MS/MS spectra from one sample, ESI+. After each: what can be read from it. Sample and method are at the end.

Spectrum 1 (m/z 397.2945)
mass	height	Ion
93.070	5	C7H9+
95.086	9	C7H11+
109.101	25	C8H13+
121.065	100	C8H9O+
123.117	11	C9H15+
133.086	43
135.080	4	C9H11O+
137.132	7	C10H17+
147.080	12	C10H11O+
149.060	12	C9H9O2+
149.096	6	C10H13O+
151.148	10	C11H19+
165.091	74	C10H13O2+
177.112	6
183.102	5	C10H15O3+
191.179	4	C14H23+
209.117	18	C12H17O3+ (loss of C11H24O2)
247.205	21	C17H27O+ (loss of C6H14O4)
271.154	42	C14H23O5+ (loss of C9H18)
291.232	14	C19H31O2+ (loss of C4H10O3)
337.207	7
397.294	11	C23H41O5+ (precursor)
Annotation: [M+H]+ of C23H40O5; a weak lead is nonoxynol 4, CCCCCCCCCc1ccc(OCCOCCOCCOCCO)cc1 or something close to it. Confidence 0.51. Eluted at 17.7 min.
Structure candidates for C23H40O5 [M+H]+, most likely first: 0.05 nonoxynol 4, CCCCCCCCCc1ccc(OCCOCCOCCOCCO)cc1; 0.05 CCCCCCC(C)(C)c1ccc(OCCOCCOCCOCCO)cc1; 0.90 other

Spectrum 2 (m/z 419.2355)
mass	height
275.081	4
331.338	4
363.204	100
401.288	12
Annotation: Ion formula C24H36O4P+; adduct and structure open. This scan alone may not settle the call. Some main peaks are unassigned, so the spectrum may be mixed. Eluted at 17.7 min.

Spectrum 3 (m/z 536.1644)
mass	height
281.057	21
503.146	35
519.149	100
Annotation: Reads as siloxane background ion. This scan alone may not settle the call. Confidence 0.93. Eluted at 17.8 min.

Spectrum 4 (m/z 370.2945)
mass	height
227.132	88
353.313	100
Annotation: Best ion formula, uncertain: C21H40NO4+. This scan alone may not settle the call. Some main peaks are unassigned, so the spectrum may be mixed. Eluted at 17.8 min.

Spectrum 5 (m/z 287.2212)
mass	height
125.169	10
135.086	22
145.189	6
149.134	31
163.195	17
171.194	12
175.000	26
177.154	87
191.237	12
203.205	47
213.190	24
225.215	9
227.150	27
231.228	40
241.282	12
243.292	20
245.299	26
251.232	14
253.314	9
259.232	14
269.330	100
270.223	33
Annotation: Best ion formula, uncertain: C16H31O4+. This scan alone may not settle the call. Some main peaks are unassigned, so the spectrum may be mixed. Eluted at 17.9 min.

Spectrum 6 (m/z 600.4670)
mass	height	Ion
97.101	4
99.117	3
111.117	4
117.091	10	C6H13O2+
131.070	3
133.086	100	C6H13O3+
140.143	8
169.195	3
177.112	28	C8H17O4+
184.073	6
221.138	4
257.247	4
460.412	3
487.422	4
Annotation: [M+NH4]+ of C30H62O10; a weak lead is Polidocanol, CCCCCCCCCCCCOCCOCCOCCOCCOCCOCCOCCOCCOCCO or something close to it. Class: Organooxygen compounds. Confidence 0.57. Eluted at 17.9 min.
Structure candidates for C30H62O10 [M+NH4]+, most likely first: 0.57 Polidocanol, CCCCCCCCCCCCOCCOCCOCCOCCOCCOCCOCCOCCOCCO; 0.43 other

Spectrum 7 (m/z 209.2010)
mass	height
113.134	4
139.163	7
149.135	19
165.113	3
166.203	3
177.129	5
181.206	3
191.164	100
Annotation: Ion formula C13H25N2+; adduct and structure open. This scan alone may not settle the call. Some main peaks are unassigned, so the spectrum may be mixed. Eluted at 18.0 min.

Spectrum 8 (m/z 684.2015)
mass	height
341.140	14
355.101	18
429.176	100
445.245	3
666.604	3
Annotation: Reads as siloxane background ion. This scan alone may not settle the call. Confidence 0.93. Eluted at 18.0 min.

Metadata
Organism or sample type: Homo sapiens
Instrument: LTQ Orbitrap Velos
Method: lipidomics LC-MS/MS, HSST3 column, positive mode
Material: primary lung fibroblasts
Time: 48 h
Treatment: mock infection (control)
Title: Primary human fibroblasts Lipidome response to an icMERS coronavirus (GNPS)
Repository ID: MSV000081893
